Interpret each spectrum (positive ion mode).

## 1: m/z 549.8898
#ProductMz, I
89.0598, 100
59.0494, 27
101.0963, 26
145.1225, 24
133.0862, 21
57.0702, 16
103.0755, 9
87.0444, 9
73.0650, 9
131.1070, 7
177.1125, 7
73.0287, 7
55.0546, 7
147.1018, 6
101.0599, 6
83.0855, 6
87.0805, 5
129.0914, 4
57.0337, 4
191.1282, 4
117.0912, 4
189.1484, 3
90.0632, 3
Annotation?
Small ions: 133.0862 C6H13O3+, 131.1070 C7H15O2+, 103.0755 C5H11O2+, 101.0963 C6H13O+, 101.0599 C5H9O2+, 89.0598 C4H9O2+, 87.0444 C4H7O2+, 83.0855 C6H11+, 73.0650 C4H9O+, 73.0287 C3H5O2+, 59.0494 C3H7O+, 57.0702 C4H9+, 55.0546 C4H7+. RT = 19.1 min

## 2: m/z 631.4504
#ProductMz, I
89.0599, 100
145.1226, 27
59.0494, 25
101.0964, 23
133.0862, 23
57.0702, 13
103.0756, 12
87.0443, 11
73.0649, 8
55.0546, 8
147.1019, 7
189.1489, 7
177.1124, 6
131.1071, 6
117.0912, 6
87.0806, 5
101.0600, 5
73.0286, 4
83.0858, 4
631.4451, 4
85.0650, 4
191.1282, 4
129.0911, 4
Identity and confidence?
Small ions: 147.1019 C7H15O3+, 145.1226 C8H17O2+, 133.0862 C6H13O3+, 131.1071 C7H15O2+, 117.0912 C6H13O2+, 103.0756 C5H11O2+, 101.0964 C6H13O+, 89.0599 C4H9O2+, 87.0806 C5H11O+, 87.0443 C4H7O2+, 73.0649 C4H9O+, 59.0494 C3H7O+, 57.0702 C4H9+, 55.0546 C4H7+. RT = 19.2 min

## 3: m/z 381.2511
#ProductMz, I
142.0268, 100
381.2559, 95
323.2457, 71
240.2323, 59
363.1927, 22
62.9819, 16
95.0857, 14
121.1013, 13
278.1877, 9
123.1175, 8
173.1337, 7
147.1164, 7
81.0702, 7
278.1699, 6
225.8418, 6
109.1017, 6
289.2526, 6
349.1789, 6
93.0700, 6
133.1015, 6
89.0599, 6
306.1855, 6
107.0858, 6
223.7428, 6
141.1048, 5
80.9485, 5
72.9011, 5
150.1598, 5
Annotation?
Neutral losses: C2H8NO4P to 240.2323. Small ions: 173.1337 C13H17+, 147.1164 C11H15+, 133.1015 C10H13+, 123.1175 C9H15+, 121.1013 C9H13+, 109.1017 C8H13+, 107.0858 C8H11+, 95.0857 C7H11+, 93.0700 C7H9+, 89.0599 C4H9O2+, 81.0702 C6H9+. RT = 19.0 min

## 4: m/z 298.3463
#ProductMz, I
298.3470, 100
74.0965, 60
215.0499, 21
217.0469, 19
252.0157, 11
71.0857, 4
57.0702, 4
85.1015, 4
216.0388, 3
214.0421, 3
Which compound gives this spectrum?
Small ions: 85.1015 C6H13+, 74.0965 C4H12N+, 71.0857 C5H11+, 57.0702 C4H9+. RT = 18.6 min

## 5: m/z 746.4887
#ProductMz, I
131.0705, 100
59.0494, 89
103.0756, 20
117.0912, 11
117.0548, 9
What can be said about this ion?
Best ion formula, uncertain: C35H72NO15+. Confidence 0.55. RT = 18.6 min.
Fragment ions: 59.0494 C3H7O+; 103.0756 C5H11O2+; 117.0548 C5H9O3+; 117.0912 C6H13O2+; 131.0705 C6H11O3+

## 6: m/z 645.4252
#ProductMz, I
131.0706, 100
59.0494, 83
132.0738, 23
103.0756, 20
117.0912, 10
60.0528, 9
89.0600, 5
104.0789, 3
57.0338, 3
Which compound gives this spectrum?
Ion C30H62NO13+, likely [M+NH4]+ of C30H58O13; structure open. The selected precursor is its M+1 isotope peak. Confidence 0.83. RT = 18.2 min

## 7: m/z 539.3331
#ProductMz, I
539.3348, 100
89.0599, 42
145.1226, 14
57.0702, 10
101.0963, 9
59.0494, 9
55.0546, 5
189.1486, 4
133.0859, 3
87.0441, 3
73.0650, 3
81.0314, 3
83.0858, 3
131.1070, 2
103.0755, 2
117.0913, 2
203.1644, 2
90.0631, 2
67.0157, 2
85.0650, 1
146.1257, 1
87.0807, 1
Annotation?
Small ions: 145.1226 C8H17O2+, 131.1070 C7H15O2+, 101.0963 C6H13O+, 89.0599 C4H9O2+, 87.0441 C4H7O2+, 83.0858 C6H11+, 73.0650 C4H9O+, 59.0494 C3H7O+, 57.0702 C4H9+, 55.0546 C4H7+. Candidate ion formulas, none certain: C26H52O9P+, score 0.41. RT = 19.2 min

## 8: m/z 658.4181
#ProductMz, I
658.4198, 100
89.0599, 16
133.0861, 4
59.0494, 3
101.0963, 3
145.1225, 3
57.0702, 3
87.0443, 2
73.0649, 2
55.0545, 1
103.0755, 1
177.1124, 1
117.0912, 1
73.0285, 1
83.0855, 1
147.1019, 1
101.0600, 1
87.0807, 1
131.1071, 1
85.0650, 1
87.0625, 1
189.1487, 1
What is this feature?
Small ions: 147.1019 C7H15O3+, 145.1225 C8H17O2+, 133.0861 C6H13O3+, 117.0912 C6H13O2+, 103.0755 C5H11O2+, 101.0963 C6H13O+, 89.0599 C4H9O2+, 87.0443 C4H7O2+, 83.0855 C6H11+, 73.0649 C4H9O+, 73.0285 C3H5O2+, 59.0494 C3H7O+, 57.0702 C4H9+, 55.0545 C4H7+. Candidate ion formulas, none certain: C34H60NO11+, score 0.23. RT = 19.2 min

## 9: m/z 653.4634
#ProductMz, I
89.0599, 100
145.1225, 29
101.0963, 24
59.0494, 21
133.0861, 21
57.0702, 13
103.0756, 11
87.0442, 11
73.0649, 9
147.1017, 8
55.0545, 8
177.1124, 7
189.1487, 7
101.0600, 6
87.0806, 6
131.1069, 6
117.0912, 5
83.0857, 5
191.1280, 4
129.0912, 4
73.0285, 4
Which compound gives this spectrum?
Candidate ion formulas, none certain: C37H65O9+, score 0.78. Top candidate: [M+H]+ of C37H64O9. Assuming C37H65O9+: main product ions: 191.1280 C9H19O4+, 189.1487 C10H21O3+, 147.1017 C7H15O3+, 145.1225 C8H17O2+, 131.1069 C7H15O2+, 129.0912 C7H13O2+, 117.0912 C6H13O2+, 103.0756 C5H11O2+, 101.0963 C6H13O+, 101.0600 C5H9O2+, 87.0806 C5H11O+, 87.0442 C4H7O2+, 83.0857 C6H11+, 73.0649 C4H9O+, 59.0494 C3H7O+, 57.0702 C4H9+, 55.0545 C4H7+. RT = 19.2 min

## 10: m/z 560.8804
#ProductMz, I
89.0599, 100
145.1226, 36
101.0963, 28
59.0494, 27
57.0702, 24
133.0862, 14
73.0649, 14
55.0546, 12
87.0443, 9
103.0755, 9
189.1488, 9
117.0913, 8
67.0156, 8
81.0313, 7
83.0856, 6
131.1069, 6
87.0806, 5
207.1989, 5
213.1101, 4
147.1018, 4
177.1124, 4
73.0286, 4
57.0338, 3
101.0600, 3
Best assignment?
Small ions: 145.1226 C8H17O2+, 133.0862 C6H13O3+, 131.1069 C7H15O2+, 117.0913 C6H13O2+, 103.0755 C5H11O2+, 101.0963 C6H13O+, 89.0599 C4H9O2+, 87.0806 C5H11O+, 87.0443 C4H7O2+, 83.0856 C6H11+, 73.0649 C4H9O+, 59.0494 C3H7O+, 57.0702 C4H9+, 55.0546 C4H7+. RT = 19.1 min

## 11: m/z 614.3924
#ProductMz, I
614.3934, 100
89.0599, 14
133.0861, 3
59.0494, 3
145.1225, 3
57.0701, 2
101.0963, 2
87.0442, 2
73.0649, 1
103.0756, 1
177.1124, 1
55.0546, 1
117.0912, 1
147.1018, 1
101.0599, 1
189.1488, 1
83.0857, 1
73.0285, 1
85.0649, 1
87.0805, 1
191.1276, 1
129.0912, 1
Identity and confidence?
Small ions: 147.1018 C7H15O3+, 145.1225 C8H17O2+, 133.0861 C6H13O3+, 117.0912 C6H13O2+, 103.0756 C5H11O2+, 101.0963 C6H13O+, 101.0599 C5H9O2+, 89.0599 C4H9O2+, 87.0442 C4H7O2+, 83.0857 C6H11+, 73.0649 C4H9O+, 59.0494 C3H7O+, 57.0701 C4H9+, 55.0546 C4H7+. Candidate ion formulas, none certain: C32H56NO10+, score 0.19. RT = 19.3 min

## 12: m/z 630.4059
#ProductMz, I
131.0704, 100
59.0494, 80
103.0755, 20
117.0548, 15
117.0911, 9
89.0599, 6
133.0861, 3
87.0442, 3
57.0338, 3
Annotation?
Ion C29H60NO13+, likely [M+NH4]+ of C29H56O13; structure open. Confidence 0.86. RT = 18.0 min.
Fragment ions: 59.0494 C3H7O+; 89.0599 C4H9O2+; 103.0755 C5H11O2+; 117.0548 C5H9O3+; 117.0911 C6H13O2+; 131.0704 C6H11O3+

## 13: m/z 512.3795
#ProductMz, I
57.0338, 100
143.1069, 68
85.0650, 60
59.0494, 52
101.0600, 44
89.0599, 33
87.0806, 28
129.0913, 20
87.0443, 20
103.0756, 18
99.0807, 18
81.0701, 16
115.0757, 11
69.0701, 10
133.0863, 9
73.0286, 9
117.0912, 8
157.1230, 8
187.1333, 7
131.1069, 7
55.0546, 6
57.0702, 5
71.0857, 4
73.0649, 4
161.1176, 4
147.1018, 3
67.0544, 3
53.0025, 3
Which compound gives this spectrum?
Ion C25H54NO9+, likely [M+NH4]+ of C25H50O9; structure open. A better scan would help confirm this. Confidence 0.72. RT = 17.9 min.
Fragment ions: 55.0546 C4H7+; 57.0338 C3H5O+; 57.0702 C4H9+; 59.0494 C3H7O+; 69.0701 C5H9+; 71.0857 C5H11+; 73.0286 C3H5O2+; 73.0649 C4H9O+; 81.0701 C6H9+; 85.0650 C5H9O+; 87.0443 C4H7O2+; 87.0806 C5H11O+; 89.0599 C4H9O2+; 99.0807 C6H11O+; 101.0600 C5H9O2+; 103.0756 C5H11O2+; 115.0757 C6H11O2+; 117.0912 C6H13O2+; 129.0913 C7H13O2+; 131.1069 C7H15O2+; 133.0863 C6H13O3+; 143.1069 C8H15O2+; 157.1230 C9H17O2+; 187.1333 C10H19O3+

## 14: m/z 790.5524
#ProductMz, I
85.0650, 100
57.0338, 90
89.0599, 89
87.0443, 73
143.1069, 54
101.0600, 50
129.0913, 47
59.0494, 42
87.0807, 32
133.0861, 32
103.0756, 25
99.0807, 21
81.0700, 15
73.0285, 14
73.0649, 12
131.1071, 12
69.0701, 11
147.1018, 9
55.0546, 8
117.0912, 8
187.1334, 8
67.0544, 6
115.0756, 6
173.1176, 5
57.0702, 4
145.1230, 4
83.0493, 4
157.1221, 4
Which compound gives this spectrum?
Best ion formula, uncertain: C38H80NO15+. This spectrum alone may not be enough to confirm it. Confidence 0.52. RT = 18.2 min.
Chance of each structure for C38H76O15 [M+NH4]+: CCCCCCCCCCCC(=O)OCCOCCOCCOCCOCCOCCOCCOCCOCCOCCOCCOCCOCCO, p=32%; not listed, p=68%
Fragment ions: 55.0546 C4H7+; 57.0338 C3H5O+; 57.0702 C4H9+; 59.0494 C3H7O+; 67.0544 C5H7+; 69.0701 C5H9+; 73.0285 C3H5O2+; 73.0649 C4H9O+; 81.0700 C6H9+; 85.0650 C5H9O+; 87.0443 C4H7O2+; 87.0807 C5H11O+; 89.0599 C4H9O2+; 99.0807 C6H11O+; 101.0600 C5H9O2+; 103.0756 C5H11O2+; 115.0756 C6H11O2+; 117.0912 C6H13O2+; 129.0913 C7H13O2+; 131.1071 C7H15O2+; 133.0861 C6H13O3+; 143.1069 C8H15O2+; 145.1230 C8H17O2+; 147.1018 C7H15O3+; 173.1176 C9H17O3+; 187.1334 C10H19O3+

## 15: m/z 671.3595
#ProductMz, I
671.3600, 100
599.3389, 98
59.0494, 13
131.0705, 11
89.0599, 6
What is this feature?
Small ions: 131.0705 C6H11O3+, 89.0599 C4H9O2+, 59.0494 C3H7O+. Candidate ion formulas, none certain: C41H51O8+, score 0.28; C29H55N2O15+, score 0.27. RT = 18.2 min

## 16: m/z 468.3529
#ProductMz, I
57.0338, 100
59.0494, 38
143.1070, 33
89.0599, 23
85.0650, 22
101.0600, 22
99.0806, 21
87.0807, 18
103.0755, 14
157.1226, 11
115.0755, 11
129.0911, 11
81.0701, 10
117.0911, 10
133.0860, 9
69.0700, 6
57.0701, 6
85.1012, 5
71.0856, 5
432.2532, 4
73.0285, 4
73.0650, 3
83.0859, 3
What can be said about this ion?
Best ion formula, uncertain: C23H50NO8+. A better scan would help confirm this. Confidence 0.78. RT = 18.0 min.
Fragment ions: 57.0338 C3H5O+; 57.0701 C4H9+; 59.0494 C3H7O+; 69.0700 C5H9+; 71.0856 C5H11+; 73.0285 C3H5O2+; 81.0701 C6H9+; 85.0650 C5H9O+; 85.1012 C6H13+; 87.0807 C5H11O+; 89.0599 C4H9O2+; 99.0806 C6H11O+; 101.0600 C5H9O2+; 103.0755 C5H11O2+; 115.0755 C6H11O2+; 117.0911 C6H13O2+; 129.0911 C7H13O2+; 133.0860 C6H13O3+; 143.1070 C8H15O2+; 157.1226 C9H17O2+

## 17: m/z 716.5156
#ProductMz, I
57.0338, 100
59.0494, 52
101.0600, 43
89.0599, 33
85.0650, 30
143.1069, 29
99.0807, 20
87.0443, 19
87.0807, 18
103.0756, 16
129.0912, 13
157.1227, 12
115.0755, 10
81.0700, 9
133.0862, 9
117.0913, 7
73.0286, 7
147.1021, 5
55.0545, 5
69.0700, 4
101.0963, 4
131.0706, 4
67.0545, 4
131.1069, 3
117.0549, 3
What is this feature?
Small ions: 157.1227 C9H17O2+, 147.1021 C7H15O3+, 143.1069 C8H15O2+, 133.0862 C6H13O3+, 117.0913 C6H13O2+, 115.0755 C6H11O2+, 103.0756 C5H11O2+, 101.0600 C5H9O2+, 99.0807 C6H11O+, 89.0599 C4H9O2+, 87.0807 C5H11O+, 87.0443 C4H7O2+, 85.0650 C5H9O+, 81.0700 C6H9+, 73.0286 C3H5O2+, 59.0494 C3H7O+, 57.0338 C3H5O+, 55.0545 C4H7+. Candidate ion formulas, none certain: C35H74NO13+, score 0.26. RT = 18.7 min

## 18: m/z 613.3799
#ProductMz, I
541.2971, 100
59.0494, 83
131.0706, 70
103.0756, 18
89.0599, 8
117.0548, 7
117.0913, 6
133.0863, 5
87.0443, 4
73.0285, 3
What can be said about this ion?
Best ion formula, uncertain: C29H57O13+. This ion alone may not settle the call. Confidence 0.76. RT = 17.9 min.
Fragment ions: 59.0494 C3H7O+; 89.0599 C4H9O2+; 103.0756 C5H11O2+; 117.0548 C5H9O3+; 117.0913 C6H13O2+; 131.0706 C6H11O3+; 133.0863 C6H13O3+

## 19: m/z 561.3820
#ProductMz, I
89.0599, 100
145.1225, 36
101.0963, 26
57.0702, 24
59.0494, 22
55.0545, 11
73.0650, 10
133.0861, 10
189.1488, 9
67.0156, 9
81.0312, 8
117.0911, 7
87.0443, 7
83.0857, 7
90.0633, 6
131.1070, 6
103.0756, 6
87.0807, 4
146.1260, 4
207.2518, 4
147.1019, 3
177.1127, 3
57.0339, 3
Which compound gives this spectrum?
Small ions: 145.1225 C8H17O2+, 133.0861 C6H13O3+, 131.1070 C7H15O2+, 103.0756 C5H11O2+, 101.0963 C6H13O+, 89.0599 C4H9O2+, 87.0443 C4H7O2+, 83.0857 C6H11+, 73.0650 C4H9O+, 59.0494 C3H7O+, 57.0702 C4H9+, 55.0545 C4H7+. RT = 19.1 min

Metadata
Instrument: Q Exactive HF
Study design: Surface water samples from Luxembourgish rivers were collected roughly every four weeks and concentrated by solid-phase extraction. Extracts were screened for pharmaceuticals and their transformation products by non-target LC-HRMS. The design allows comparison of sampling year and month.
Sample: material: river surface water; method: LC-HRMS Q Exactive HF, positive mode; extract: solid-phase extraction (HLB disk), acetonitrile/water 10:90; setting: river, Luxembourg monitoring
Title: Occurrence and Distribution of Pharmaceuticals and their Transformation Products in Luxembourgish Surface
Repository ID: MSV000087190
